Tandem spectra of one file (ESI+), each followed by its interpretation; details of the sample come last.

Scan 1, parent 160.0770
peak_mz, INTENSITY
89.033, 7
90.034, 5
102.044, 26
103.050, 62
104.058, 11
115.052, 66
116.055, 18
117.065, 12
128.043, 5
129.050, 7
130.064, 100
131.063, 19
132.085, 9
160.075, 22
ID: Likely formula C10H9NO ([M+H]+, ion C10H10NO+). Much of the strong signal is not assigned to this ion. Observed at 3.2 min.

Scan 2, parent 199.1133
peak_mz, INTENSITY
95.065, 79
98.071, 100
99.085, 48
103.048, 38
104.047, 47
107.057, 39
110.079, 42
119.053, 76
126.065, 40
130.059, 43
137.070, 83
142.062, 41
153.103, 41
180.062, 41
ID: Fragments with one fitting formula: 103.048 C3H7N2O2+. Observed at 3.3 min.

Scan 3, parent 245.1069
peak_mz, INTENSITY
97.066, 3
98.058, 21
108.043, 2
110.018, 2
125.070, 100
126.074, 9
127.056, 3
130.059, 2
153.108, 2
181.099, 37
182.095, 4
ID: Tentative formulas, best first: C9H17N4O2S+, score 0.10. Observed at 3.6 min.

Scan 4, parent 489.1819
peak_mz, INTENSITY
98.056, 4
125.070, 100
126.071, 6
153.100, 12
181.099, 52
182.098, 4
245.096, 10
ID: Ion formula probably C20H33N4O6S2+. Observed at 3.7 min.
Chance of each structure for C10H16N2O3S [2M+H]+: Cyclo(L-Pro-OMet), C[S+]([O-])CCC1NC(=O)C2CCCN2C1=O 30%; other 70%
Annotated peaks: 125.070 = C6H9N2O+; 153.100 = C8H13N2O+; 182.098 = C10H16NS+

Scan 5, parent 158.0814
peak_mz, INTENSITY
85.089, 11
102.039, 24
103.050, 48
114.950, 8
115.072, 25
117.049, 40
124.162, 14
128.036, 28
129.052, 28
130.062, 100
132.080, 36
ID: Ion formula probably C7H12NO3+. Much of the strong signal is not assigned to this ion. Observed at 3.7 min.

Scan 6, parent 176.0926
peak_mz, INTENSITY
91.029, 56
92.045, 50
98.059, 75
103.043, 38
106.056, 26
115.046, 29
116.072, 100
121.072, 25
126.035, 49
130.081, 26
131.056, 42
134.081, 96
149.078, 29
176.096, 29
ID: Ion formula probably C7H14NO4+. Observed at 3.7 min.
Annotated peaks: 98.059 = C5H8NO+ (loss of C2H6O3); 116.072 = C5H10NO2+ (loss of C2H4O2); 134.081 = C5H12NO3+ (loss of C2H2O); 149.078 = C6H13O4+ (loss of HCN)

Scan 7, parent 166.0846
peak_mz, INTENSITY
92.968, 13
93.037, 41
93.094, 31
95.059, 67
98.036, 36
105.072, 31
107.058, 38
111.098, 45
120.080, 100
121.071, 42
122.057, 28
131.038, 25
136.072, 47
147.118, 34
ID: Ion formula probably C9H12NO2+. This scan alone may not settle the call. Much of the strong signal is not assigned to this ion. Observed at 3.7 min.

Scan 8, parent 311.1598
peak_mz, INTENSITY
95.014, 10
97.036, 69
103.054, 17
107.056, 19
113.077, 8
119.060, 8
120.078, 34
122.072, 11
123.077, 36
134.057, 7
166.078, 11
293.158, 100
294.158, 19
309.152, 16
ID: Unassigned. Observed at 3.9 min.

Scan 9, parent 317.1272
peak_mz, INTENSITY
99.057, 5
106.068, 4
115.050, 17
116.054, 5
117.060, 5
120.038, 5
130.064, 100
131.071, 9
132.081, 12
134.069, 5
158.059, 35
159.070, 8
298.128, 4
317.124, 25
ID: Ion formula probably C20H17N2O2+. Observed at 4.0 min.
Annotated peaks: 99.057 = C4H7N2O+; 115.050 = C4H7N2O2+; 130.064 = C9H8N+; 132.081 = C9H10N+; 158.059 = C10H8NO+; 317.124 = precursor

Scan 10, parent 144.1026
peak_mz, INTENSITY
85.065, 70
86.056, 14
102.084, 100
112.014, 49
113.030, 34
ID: Ion formula probably C7H14NO2+. Much of the strong signal is not assigned to this ion. Observed at 4.0 min.

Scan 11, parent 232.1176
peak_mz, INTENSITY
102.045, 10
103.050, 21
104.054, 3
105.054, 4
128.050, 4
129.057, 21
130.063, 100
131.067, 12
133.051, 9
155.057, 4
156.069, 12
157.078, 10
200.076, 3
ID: Tentative formulas, best first: C10H18NO5+, score 0.32; C14H18NS+, score 0.13. Observed at 4.2 min.

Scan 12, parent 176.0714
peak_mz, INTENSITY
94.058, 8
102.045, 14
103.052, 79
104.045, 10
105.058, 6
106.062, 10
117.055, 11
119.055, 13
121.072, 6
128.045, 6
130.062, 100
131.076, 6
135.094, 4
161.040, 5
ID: Ion formula C10H10NO2+; adduct and structure open. This scan alone may not settle the call. Observed at 4.2 min.

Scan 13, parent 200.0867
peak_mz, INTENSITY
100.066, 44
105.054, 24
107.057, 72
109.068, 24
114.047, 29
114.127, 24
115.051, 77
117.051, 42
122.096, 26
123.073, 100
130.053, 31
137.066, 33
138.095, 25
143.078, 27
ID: Fragments with one fitting formula: 122.096 C8H12N+, 105.054 C4H9O3+. Observed at 4.3 min.

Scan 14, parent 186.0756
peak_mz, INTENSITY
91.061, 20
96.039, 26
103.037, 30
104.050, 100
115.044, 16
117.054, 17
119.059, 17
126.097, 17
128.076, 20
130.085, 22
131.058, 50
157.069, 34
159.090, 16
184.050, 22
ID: Fragments with one fitting formula: 103.037 C4H7O3+. Observed at 4.3 min.

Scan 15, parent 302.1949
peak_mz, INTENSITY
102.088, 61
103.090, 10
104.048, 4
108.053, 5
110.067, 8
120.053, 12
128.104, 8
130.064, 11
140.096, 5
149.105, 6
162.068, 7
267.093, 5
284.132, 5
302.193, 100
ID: Ion formula C15H28NO5+; adduct and structure open. This scan alone may not settle the call. Observed at 4.3 min.

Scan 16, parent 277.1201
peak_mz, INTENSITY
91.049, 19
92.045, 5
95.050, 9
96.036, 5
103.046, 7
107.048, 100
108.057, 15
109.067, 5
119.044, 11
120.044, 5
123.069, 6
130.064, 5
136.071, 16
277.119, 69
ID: Ion formula probably C14H17N2O4+. Observed at 4.3 min.
Chance of each structure for C14H16N2O4 [M+H]+: cyclo(3-Hydroxy-Pro-Tyr), O=C1NC(Cc2ccc(O)cc2)C(=O)N2CC(O)CC12 14%; other 86%
Annotated peaks: 91.049 = C2H7N2O2+; 95.050 = C6H7O+; 107.048 = C7H7O+; 119.044 = C3H7N2O3+; 120.044 = C7H6NO+; 130.064 = C9H8N+; 277.119 = precursor

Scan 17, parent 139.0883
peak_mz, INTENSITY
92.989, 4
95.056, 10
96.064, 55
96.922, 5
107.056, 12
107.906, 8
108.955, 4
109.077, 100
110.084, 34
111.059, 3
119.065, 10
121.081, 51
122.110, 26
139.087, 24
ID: Ion formula probably C7H11N2O+. This scan alone may not settle the call. Observed at 4.4 min.

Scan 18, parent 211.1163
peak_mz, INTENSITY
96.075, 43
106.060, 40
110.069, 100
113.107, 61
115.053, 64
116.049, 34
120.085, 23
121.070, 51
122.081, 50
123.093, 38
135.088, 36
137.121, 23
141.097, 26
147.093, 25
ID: Fragments with one fitting formula: 113.107 C6H13N2+. Observed at 4.4 min.

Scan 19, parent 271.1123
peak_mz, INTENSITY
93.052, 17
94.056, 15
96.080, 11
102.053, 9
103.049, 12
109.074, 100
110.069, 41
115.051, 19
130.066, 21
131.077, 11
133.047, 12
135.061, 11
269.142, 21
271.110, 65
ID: Fragments with one fitting formula: 102.053 C4H8NO2+. Observed at 4.5 min.

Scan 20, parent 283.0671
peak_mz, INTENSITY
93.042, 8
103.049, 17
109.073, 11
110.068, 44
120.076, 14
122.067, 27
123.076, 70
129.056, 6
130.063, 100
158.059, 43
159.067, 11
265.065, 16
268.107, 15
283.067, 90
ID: Ion formula probably C11H15N4OS2+. This scan alone may not settle the call. Observed at 4.6 min.

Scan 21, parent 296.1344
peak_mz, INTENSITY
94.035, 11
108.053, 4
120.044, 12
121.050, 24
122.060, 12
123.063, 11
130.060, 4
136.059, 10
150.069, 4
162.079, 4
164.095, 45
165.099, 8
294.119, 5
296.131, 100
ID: [M+H]+ of C12H17N5O4; best candidate, uncertain: N6,N6-Dimethyladenosine, CN(C)c1ncnc2c1ncn2C1OC(CO)C(O)C1O. Likely class: Purine nucleosides. Observed at 4.7 min.
Chance of each structure for C12H17N5O4 [M+H]+: N6,N6-Dimethyladenosine, CN(C)c1ncnc2c1ncn2C1OC(CO)C(O)C1O 57%; CN(C)c1ncnc2ncn(C3OC(CO)C(O)C3O)c12 14%; 2-[6-(dimethylamino)purin-9-yl]oxane-3,4,5-triol, CN(C)c1ncnc2c1ncn2C1OCC(O)C(O)C1O 4%; other 25%
Annotated peaks: 120.044 = C7H6NO+; 122.060 = C7H8NO+; 130.060 = C4H8N3O2+; 136.059 = C4H10NO4+; 296.131 = precursor

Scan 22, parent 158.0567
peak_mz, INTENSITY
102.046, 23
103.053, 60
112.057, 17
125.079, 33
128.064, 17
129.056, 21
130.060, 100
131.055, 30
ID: [M+Na]+ of C8H9NO; best candidate, uncertain: N-benzylformamide, O=CNCc1ccccc1. Observed at 4.7 min.
Annotated peaks: 130.060 = C7H9NNa+ (loss of CO)

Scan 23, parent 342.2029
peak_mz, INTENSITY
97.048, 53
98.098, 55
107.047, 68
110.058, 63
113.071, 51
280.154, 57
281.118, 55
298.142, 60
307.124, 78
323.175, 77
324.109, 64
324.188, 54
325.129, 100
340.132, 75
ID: Losses from the precursor: H2O to 324.188. Fragments with one fitting formula: 113.071 C5H9N2O+, 98.098 C6H12N+. Observed at 4.7 min.

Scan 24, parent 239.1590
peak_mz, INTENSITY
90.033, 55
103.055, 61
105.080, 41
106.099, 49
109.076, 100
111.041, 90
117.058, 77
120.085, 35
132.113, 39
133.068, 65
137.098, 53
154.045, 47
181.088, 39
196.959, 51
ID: Fragments with one fitting formula: 132.113 C5H14N3O+, 109.076 C6H9N2+. Observed at 4.8 min.

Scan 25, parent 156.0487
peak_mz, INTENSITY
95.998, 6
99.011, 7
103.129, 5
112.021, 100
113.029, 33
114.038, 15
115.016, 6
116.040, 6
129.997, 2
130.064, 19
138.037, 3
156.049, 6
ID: Losses from the precursor: C2H2O to 114.038. Tentative formulas, best first: C7H10NOS+, score 0.71. Top candidate: [M+H]+ of C7H9NOS. Assuming C7H10NOS+: assigned ions: 114.038 C5H8NS+, 112.021 C5H6NS+. Observed at 4.9 min.

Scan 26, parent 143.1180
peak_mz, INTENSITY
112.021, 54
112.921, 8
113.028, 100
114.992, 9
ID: Ion formula C7H15N2O+; adduct and structure open. Much of the strong signal is not assigned to this ion. Observed at 4.9 min.

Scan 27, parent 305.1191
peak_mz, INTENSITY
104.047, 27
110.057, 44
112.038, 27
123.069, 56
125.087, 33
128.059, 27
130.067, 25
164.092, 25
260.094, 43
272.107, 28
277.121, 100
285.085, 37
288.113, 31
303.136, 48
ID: Losses from the precursor: CO to 277.121, CH3NO to 260.094. Observed at 4.9 min.

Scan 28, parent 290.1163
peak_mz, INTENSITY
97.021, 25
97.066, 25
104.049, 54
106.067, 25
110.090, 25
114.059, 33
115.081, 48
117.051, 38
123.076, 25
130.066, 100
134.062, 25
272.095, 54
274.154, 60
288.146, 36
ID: No confident match or formula. Observed at 4.9 min.

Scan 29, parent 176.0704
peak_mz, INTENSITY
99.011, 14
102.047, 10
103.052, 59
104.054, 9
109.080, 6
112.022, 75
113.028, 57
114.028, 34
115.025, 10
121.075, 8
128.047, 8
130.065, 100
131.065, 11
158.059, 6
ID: Likely formula C10H9NO2 ([M+H]+, ion C10H10NO2+). Much of the strong signal is not assigned to this ion. Observed at 4.9 min.

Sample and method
Organism or sample type: Bacteria (unidentified marine isolate)
Mass spectrometer: micrOTOF-Q II
Study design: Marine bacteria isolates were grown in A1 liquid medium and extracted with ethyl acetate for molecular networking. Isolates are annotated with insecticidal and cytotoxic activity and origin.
Material: bacterial culture extract
Method: C18 reverse phase, ESI positive, micrOTOF-Q II
Extract: ethyl acetate
Insecticidal activity class: C
Medium: A1 liquid medium
Project: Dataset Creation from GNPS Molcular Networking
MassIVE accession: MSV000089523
